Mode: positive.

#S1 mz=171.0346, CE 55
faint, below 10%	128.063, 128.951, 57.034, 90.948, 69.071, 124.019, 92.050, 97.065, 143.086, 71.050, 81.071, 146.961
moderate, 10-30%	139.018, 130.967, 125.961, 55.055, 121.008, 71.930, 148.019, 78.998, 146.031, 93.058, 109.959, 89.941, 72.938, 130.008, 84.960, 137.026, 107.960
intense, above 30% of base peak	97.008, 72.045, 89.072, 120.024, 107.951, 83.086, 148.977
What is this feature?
Small ions: 97.065 C6H9O+, 92.050 C6H6N+. No confident formula. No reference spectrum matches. The spectrum may be mixed. Elutes at 0.7 min.

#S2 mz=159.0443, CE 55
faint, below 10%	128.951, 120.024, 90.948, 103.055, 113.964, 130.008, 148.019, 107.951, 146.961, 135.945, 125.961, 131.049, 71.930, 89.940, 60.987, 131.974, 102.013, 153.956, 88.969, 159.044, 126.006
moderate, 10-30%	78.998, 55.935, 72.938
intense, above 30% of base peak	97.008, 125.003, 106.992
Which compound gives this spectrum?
Ion formula probably C10H7O2+. This spectrum alone may not be enough to confirm it. The spectrum may be mixed. Elutes at 0.7 min.

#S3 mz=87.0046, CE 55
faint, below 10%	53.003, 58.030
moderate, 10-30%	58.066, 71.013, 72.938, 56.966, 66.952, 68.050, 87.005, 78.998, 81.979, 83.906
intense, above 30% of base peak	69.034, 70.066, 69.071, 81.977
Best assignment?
No confident formula. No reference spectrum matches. Elutes at 0.7 min.

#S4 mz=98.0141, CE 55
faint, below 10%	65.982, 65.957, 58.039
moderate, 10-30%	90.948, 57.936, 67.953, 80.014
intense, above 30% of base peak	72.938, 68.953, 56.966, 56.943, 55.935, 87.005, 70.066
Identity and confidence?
Reads as inorganic or metal-containing ion. Estimated probability 0.80. The spectrum may be mixed. Elutes at 0.7 min.

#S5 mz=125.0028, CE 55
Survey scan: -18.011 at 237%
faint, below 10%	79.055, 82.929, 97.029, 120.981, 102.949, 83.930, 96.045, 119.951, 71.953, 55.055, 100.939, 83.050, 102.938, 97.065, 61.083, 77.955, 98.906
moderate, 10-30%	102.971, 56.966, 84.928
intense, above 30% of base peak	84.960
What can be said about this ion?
Reads as inorganic or metal-containing ion. Estimated probability 0.80. Elutes at 0.7 min.

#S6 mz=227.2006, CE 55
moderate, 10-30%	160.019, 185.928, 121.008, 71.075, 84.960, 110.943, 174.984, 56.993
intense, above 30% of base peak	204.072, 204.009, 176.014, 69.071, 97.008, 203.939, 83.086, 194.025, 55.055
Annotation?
Ion formula probably C14H27O2+. Another ion of the same compound would help confirm this. Much of the strong signal is not assigned to this ion. The spectrum may be mixed. Elutes at 0.7 min.

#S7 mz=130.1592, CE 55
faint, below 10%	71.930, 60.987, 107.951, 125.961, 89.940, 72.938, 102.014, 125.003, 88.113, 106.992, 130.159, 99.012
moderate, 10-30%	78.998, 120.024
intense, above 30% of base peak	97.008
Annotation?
Ion formula probably C8H20N+. Much of the strong signal is not assigned to this ion. The spectrum may be mixed. Elutes at 0.7 min.

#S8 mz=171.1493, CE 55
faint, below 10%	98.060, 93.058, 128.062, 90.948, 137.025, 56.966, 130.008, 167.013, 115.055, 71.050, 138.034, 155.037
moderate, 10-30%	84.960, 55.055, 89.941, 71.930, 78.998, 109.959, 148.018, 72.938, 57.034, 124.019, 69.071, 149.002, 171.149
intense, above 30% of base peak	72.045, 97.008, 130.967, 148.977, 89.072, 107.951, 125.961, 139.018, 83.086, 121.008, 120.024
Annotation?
Tentatively 3-Cyclohexyl-1,1-dimethylurea, CN(C)C(=O)NC1CCCCC1 or a related isomer (C9H18N2O, [M+H]+). Much of the strong signal is not assigned to this ion. The spectrum may be mixed. Elutes at 0.7 min.

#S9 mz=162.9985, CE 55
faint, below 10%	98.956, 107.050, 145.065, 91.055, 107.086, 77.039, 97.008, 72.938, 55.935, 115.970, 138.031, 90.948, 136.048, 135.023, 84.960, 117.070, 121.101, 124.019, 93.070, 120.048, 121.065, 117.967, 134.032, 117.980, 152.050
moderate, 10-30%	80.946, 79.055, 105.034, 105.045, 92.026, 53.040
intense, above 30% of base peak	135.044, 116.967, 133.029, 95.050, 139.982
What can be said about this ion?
No confident formula. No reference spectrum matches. The spectrum may be mixed. Elutes at 0.7 min.

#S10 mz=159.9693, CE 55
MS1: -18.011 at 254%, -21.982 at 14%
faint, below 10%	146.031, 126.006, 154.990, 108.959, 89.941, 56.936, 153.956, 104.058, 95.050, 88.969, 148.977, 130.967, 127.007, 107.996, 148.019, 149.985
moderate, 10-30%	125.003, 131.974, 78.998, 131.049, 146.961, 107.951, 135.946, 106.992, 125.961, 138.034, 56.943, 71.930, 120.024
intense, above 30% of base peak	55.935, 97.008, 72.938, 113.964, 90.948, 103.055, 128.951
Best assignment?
Mass differences fit CO to 131.974, CH2O2 to 113.964. No confident formula. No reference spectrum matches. Elutes at 0.7 min.

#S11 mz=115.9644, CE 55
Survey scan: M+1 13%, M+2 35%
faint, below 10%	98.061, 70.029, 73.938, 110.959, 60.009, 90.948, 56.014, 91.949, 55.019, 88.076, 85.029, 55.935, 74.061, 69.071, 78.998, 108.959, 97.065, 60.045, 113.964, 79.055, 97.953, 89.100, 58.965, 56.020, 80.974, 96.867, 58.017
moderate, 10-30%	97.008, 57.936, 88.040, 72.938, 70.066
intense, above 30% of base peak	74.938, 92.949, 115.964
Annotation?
No confident formula. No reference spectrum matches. Elutes at 0.8 min.

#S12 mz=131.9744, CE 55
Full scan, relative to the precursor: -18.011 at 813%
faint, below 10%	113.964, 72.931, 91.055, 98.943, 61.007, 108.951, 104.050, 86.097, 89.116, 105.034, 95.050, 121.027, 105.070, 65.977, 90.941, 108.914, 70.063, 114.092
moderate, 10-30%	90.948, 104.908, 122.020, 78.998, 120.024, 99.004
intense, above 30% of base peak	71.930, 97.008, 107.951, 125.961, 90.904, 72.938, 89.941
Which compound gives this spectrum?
Reads as inorganic or metal-containing ion. This scan alone may not settle the call. Estimated probability 0.78. Elutes at 0.7 min.

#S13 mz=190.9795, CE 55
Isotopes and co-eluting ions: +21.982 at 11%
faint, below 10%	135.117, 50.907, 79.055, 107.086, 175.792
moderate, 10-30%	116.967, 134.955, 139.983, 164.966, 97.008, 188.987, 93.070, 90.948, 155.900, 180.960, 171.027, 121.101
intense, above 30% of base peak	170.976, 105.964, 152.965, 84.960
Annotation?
Reads as inorganic or metal-containing ion. Estimated probability 0.80. Elutes at 0.7 min.

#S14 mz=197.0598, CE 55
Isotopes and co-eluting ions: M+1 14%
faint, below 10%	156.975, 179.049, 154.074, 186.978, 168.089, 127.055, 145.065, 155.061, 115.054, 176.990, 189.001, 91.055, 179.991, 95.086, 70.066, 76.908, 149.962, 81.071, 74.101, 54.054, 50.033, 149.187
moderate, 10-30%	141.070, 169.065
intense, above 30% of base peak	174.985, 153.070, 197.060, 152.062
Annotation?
C13H9O2+; most likely C13H8O2 as [M+H]+. No structure assigned. Estimated probability 0.85. Elutes at 0.7 min.
Peaks:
  197.060 C13H9O2+ (precursor)
  179.049 C13H7O+ (H2O lost)
  169.065 C12H9O+ (CO lost)
  153.070 C12H9+ (CO2 lost)
  152.062 C12H8+•
  141.070 C11H9+ (C2O2 lost)
Possible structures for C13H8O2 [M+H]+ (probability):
  6H-benzo[c]chromen-6-one, O=c1oc2ccccc2c2ccccc12 0.32
  3-methylideneazuleno[4,5-b]furan-2-one, C=c1c(=O)oc2c1cccc1cccc12 0.05
  other 0.63

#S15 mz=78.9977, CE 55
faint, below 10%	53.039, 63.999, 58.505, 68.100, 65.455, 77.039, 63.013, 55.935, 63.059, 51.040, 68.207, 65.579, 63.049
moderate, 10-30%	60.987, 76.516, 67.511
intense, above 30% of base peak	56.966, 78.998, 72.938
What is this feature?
Reads as inorganic or metal-containing ion. Estimated probability 0.80. Elutes at 0.8 min.

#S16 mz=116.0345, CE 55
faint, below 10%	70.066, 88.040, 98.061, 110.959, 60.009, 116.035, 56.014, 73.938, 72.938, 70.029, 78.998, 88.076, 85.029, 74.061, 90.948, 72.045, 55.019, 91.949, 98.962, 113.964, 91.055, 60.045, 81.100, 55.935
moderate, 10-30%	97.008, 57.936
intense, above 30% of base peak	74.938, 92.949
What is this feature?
Ion formula probably C4H6NO3+. This spectrum alone may not be enough to confirm it. Much of the strong signal is not assigned to this ion. The spectrum may be mixed. Elutes at 0.7 min.

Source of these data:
Sample origin: Bacteroides fragilis
Acquired on: Thermo Q-Exactive HF
Run details: treatment: 13C-labelled inulin tracer; strain: ATCC 25285; method: Fmoc-derivatization-LC-HRMS; material: microbial cells; time: 24 h; sample source: Bacteroides fragilis cells
Study: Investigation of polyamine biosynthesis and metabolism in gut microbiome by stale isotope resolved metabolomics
